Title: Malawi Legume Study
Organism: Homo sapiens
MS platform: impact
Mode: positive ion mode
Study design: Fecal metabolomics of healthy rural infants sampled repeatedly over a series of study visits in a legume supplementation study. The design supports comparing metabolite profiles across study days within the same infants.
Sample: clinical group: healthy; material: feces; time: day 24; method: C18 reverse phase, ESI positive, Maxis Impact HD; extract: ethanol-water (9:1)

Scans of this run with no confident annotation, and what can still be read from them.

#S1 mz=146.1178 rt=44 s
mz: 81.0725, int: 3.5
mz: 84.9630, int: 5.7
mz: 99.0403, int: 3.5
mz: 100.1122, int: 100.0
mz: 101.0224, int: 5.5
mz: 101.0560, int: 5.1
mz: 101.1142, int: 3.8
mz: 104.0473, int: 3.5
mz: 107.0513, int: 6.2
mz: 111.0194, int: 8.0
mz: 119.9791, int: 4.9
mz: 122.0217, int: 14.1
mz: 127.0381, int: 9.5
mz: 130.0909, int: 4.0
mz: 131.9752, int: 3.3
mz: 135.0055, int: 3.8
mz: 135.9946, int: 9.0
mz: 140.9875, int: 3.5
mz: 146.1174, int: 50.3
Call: Neutral losses: CH2O2 to 100.1122. Tentative composition C7H16NO2+. This scan alone may not settle the call. Confidence 0.80.

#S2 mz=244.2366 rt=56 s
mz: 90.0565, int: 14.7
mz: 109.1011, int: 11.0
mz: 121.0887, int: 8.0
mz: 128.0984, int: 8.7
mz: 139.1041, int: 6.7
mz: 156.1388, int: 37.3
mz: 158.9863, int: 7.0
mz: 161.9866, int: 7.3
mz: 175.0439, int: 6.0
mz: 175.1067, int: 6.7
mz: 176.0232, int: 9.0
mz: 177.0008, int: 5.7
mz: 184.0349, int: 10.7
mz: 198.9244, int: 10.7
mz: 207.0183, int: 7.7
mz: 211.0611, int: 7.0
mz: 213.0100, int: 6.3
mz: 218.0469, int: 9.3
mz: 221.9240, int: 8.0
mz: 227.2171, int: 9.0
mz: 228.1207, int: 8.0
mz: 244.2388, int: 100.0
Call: Not annotated.

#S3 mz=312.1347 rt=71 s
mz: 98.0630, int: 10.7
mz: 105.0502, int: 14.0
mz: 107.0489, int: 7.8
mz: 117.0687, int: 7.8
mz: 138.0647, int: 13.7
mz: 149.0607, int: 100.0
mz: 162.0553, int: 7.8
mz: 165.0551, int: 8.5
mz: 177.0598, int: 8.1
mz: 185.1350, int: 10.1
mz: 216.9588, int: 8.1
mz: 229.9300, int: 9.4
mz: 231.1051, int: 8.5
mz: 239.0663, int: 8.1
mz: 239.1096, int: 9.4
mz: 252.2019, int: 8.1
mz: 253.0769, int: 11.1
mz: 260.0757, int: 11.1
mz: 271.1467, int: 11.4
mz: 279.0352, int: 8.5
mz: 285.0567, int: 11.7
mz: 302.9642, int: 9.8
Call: Assigned ions: 165.0551 C9H9O3+, 162.0553 C9H8NO2+, 138.0647 C6H8N3O+, 117.0687 C9H9+, 107.0489 C7H7O+. Likely formula C17H17N3O3 ([M+H]+, ion C17H18N3O3+).

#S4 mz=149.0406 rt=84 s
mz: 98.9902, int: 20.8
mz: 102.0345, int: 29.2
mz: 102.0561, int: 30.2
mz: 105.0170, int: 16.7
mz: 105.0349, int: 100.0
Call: Low-mass fragments fit 105.0170 C3H5O4+.

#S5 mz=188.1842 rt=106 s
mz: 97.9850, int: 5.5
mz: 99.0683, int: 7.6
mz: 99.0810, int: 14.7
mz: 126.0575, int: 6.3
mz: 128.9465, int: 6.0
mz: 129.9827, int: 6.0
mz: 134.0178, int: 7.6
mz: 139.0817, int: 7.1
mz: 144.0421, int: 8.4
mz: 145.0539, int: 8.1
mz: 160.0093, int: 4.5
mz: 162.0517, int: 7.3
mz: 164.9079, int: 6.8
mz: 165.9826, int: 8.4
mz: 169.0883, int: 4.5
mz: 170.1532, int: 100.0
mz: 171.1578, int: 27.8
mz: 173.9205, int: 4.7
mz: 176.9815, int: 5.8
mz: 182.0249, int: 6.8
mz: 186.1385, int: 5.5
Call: Likely formula C10H22N2O ([M+H]+, ion C10H23N2O+). What was isolated is the M+1 isotope of that ion. Confidence 0.72.

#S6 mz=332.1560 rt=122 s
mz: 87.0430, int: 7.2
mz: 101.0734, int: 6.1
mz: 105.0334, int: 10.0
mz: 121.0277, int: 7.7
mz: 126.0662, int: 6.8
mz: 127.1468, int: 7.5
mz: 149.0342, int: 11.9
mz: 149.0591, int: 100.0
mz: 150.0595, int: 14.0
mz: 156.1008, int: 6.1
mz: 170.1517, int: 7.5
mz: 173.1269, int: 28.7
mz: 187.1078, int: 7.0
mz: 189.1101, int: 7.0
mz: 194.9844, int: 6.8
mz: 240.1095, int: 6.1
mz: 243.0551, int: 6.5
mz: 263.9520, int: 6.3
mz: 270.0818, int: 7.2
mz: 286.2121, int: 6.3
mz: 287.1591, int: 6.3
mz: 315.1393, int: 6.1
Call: Low-mass fragments fit 127.1468 C9H19+, 87.0430 C4H7O2+.

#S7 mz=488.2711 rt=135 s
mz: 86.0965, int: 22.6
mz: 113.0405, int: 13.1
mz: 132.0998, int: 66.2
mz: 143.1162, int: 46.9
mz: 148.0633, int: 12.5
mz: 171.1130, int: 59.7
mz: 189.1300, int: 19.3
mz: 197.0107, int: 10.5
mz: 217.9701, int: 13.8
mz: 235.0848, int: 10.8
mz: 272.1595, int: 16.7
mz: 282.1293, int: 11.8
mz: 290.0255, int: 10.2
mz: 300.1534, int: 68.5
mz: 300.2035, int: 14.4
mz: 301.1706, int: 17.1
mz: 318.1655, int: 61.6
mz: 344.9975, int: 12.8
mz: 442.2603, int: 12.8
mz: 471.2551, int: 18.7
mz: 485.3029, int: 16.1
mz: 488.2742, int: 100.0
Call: Neutral losses: CH2O2 to 442.2603. Low-mass fragments fit 86.0965 C5H12N+. Possible markers: 86.0965 (leucine or isoleucine immonium).

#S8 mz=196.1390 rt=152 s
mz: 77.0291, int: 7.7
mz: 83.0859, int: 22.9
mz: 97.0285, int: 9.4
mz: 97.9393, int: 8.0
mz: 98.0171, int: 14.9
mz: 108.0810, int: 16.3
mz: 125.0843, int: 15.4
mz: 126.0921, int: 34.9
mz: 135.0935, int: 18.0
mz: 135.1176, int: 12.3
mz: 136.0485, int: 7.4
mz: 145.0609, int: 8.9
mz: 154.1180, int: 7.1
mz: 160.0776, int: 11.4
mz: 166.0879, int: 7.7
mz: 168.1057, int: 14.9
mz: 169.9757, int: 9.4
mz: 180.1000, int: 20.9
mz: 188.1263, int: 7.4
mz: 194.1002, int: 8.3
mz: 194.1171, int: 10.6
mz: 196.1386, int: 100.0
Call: Neutral losses: C2H4 to 168.1057.

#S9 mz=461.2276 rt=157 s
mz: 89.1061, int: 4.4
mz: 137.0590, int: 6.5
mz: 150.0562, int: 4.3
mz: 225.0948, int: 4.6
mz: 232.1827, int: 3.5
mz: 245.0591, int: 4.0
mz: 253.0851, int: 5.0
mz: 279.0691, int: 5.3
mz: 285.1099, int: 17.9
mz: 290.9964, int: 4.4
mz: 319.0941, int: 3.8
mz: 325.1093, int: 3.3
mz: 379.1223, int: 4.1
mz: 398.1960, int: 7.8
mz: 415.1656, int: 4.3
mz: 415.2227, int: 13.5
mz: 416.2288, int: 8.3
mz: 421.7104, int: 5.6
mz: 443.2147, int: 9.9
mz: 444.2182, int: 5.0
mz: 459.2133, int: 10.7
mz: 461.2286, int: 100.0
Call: Neutral losses: H2O to 443.2147. Ranked ion formulas (unconfirmed): C24H33N2O7+ 0.85. If right, neutral C24H32N2O7, [M+H]+. Assuming C24H33N2O7+: fragments: 415.2227 C23H31N2O5+, 285.1099 C17H17O4+.

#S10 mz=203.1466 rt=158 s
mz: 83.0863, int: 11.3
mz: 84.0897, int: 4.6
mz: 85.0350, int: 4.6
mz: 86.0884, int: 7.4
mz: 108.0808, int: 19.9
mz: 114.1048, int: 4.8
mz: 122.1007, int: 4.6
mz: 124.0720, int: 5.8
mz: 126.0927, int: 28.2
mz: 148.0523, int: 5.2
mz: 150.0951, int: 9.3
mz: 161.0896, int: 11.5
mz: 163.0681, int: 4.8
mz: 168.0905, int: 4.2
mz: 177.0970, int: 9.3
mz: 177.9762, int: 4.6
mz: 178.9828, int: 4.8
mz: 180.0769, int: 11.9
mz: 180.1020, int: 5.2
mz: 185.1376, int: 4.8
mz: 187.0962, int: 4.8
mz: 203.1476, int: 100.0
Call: Low-mass fragments fit 83.0863 C6H11+.

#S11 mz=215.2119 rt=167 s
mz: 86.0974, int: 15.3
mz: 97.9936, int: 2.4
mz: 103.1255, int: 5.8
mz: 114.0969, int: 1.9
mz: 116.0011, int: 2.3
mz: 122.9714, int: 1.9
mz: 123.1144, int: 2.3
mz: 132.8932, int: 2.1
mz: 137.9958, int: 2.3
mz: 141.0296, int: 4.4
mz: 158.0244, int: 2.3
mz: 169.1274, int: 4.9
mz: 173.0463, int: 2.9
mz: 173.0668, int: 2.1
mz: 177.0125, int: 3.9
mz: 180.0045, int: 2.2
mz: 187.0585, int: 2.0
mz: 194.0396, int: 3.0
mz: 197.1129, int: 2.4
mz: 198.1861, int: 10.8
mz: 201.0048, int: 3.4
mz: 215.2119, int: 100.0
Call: Likely formula C12H26N2O ([M+H]+, ion C12H27N2O+).

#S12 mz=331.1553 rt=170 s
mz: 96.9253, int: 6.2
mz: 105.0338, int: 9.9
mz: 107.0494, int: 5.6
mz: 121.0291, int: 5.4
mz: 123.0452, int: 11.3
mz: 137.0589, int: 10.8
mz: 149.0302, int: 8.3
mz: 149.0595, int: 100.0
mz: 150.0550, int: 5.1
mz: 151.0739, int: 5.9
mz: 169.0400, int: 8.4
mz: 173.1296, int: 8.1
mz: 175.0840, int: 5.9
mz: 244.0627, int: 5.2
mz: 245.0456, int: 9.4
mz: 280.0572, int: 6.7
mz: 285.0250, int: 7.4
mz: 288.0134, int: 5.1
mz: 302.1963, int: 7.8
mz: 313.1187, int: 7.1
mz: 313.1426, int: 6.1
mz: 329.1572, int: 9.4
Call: Main product ions: 313.1426 C19H21O4+, 151.0739 C9H11O2+, 149.0595 C9H9O2+, 137.0589 C8H9O2+, 107.0494 C7H7O+, 105.0338 C7H5O+. Likely formula C19H22O5 ([M+H]+, ion C19H23O5+). Confidence 0.78.

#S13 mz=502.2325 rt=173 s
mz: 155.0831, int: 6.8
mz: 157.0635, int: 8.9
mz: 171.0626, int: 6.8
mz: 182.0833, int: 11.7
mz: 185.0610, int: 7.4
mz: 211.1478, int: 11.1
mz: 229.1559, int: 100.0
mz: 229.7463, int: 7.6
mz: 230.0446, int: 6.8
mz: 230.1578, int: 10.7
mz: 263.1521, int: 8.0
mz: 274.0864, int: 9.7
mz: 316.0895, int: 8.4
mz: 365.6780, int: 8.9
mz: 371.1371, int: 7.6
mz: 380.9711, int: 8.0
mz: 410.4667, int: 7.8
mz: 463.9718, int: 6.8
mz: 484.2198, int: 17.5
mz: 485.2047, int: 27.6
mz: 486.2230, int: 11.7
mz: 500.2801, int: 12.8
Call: Neutral losses: NH3 to 485.2047, H2O to 484.2198. Ranked ion formulas (unconfirmed): C19H41N3O8PS+ 0.10.

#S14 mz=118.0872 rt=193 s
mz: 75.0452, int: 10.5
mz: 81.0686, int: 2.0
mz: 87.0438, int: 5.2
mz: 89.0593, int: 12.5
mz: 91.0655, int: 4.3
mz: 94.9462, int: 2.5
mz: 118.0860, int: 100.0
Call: Neutral losses: CH5N to 87.0438. Fragments: 89.0593 C4H9O2+, 87.0438 C4H7O2+. Tentative composition C5H12NO2+.

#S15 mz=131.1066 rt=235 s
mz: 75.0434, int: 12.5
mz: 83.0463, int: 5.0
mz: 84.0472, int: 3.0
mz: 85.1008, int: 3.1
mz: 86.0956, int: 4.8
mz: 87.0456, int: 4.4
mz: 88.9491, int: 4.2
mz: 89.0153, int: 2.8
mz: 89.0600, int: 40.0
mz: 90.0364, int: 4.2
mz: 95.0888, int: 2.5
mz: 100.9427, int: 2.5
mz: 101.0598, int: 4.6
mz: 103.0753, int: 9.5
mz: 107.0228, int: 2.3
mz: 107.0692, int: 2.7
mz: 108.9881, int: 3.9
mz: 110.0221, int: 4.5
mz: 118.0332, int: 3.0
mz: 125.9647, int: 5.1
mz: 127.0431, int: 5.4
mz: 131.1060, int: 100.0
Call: Neutral losses: C2H4 to 103.0753, C3H6 to 89.0600, C4H8 to 75.0434. Low-mass fragments fit 101.0598 C5H9O2+, 89.0600 C4H9O2+, 85.1008 C6H13+, 75.0434 C3H7O2+. Possible markers: 89.0600 (polyethylene glycol unit).

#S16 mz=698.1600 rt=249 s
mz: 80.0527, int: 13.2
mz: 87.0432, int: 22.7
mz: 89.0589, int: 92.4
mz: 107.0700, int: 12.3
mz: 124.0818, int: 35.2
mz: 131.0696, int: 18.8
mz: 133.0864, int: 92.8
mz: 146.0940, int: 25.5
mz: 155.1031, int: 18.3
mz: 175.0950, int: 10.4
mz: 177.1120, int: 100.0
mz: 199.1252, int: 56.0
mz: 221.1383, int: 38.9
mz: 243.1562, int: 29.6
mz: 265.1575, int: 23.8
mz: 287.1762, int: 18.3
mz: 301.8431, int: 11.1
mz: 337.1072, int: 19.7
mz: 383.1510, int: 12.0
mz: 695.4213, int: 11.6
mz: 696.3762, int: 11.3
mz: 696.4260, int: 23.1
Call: Low-mass fragments fit 107.0700 C4H11O3+, 89.0589 C4H9O2+, 87.0432 C4H7O2+. Possible markers: 89.0589 (polyethylene glycol unit).

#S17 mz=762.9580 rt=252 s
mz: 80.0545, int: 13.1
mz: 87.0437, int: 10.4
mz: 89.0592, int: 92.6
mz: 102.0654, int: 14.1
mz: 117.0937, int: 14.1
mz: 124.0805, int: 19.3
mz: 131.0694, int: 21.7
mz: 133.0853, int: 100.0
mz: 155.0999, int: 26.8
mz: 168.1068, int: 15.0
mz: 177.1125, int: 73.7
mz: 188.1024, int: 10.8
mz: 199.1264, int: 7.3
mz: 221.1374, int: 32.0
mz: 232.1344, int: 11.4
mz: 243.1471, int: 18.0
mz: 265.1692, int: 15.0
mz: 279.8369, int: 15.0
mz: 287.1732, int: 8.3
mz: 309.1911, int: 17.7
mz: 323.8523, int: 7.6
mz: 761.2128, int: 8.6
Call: Low-mass fragments fit 89.0592 C4H9O2+, 87.0437 C4H7O2+. Possible markers: 89.0592 (polyethylene glycol unit).

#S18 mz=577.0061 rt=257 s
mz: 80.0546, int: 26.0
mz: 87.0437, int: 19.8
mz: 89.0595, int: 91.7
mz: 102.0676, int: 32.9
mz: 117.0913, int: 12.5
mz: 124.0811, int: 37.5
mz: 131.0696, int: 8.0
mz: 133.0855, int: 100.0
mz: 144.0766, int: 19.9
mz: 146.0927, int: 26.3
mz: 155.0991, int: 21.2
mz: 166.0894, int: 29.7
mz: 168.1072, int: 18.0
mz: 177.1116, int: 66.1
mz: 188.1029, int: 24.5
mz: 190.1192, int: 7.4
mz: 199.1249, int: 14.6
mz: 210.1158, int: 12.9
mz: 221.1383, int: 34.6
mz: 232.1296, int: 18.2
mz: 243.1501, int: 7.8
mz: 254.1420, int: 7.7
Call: Low-mass fragments fit 117.0913 C6H13O2+, 89.0595 C4H9O2+, 87.0437 C4H7O2+. Possible markers: 89.0595 (polyethylene glycol unit).

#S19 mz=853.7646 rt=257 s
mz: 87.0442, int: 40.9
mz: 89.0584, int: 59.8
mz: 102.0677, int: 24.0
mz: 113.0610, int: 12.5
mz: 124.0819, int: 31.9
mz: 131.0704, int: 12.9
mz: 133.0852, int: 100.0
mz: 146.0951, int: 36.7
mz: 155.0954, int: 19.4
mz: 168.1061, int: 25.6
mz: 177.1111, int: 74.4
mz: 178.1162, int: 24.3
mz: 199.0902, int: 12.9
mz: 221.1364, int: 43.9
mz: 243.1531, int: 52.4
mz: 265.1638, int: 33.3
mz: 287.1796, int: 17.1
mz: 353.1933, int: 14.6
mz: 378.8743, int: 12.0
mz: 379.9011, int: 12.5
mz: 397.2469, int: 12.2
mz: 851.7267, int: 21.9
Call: Low-mass fragments fit 89.0584 C4H9O2+, 87.0442 C4H7O2+. Possible markers: 89.0584 (polyethylene glycol unit).

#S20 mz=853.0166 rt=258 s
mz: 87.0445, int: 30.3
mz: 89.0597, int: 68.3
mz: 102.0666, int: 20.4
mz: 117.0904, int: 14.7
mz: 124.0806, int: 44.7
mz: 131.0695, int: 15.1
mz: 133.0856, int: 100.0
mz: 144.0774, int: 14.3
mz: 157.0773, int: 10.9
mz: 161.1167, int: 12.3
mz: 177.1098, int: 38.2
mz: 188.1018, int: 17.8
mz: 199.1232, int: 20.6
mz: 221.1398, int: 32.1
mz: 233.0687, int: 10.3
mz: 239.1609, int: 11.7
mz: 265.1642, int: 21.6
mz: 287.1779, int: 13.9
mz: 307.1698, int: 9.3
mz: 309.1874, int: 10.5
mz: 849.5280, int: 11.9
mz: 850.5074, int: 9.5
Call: Low-mass fragments fit 89.0597 C4H9O2+, 87.0445 C4H7O2+. Possible markers: 89.0597 (polyethylene glycol unit).

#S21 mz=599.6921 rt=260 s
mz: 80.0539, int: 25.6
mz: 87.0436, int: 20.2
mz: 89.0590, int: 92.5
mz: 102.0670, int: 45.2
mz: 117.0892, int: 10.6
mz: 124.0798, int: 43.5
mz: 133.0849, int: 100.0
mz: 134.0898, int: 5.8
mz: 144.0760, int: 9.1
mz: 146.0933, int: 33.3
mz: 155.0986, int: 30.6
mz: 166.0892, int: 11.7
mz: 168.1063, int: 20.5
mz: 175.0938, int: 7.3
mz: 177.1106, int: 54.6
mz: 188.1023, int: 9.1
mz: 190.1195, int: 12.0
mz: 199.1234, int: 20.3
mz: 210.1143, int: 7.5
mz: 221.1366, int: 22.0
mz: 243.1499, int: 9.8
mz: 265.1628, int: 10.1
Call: Low-mass fragments fit 89.0590 C4H9O2+, 87.0436 C4H7O2+. Possible markers: 89.0590 (polyethylene glycol unit).

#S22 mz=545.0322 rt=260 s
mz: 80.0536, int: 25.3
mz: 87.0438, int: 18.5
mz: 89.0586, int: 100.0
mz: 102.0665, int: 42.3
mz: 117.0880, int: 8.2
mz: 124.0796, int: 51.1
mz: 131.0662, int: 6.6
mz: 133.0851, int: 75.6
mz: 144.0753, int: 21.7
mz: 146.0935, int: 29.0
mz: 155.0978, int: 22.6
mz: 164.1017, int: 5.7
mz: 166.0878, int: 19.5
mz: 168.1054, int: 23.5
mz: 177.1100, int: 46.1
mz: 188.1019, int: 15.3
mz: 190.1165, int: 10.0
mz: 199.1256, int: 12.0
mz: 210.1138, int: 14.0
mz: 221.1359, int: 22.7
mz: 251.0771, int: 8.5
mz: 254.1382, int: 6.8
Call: Low-mass fragments fit 144.0753 C5H10N3O2+, 89.0586 C4H9O2+, 87.0438 C4H7O2+. Possible markers: 89.0586 (polyethylene glycol unit).
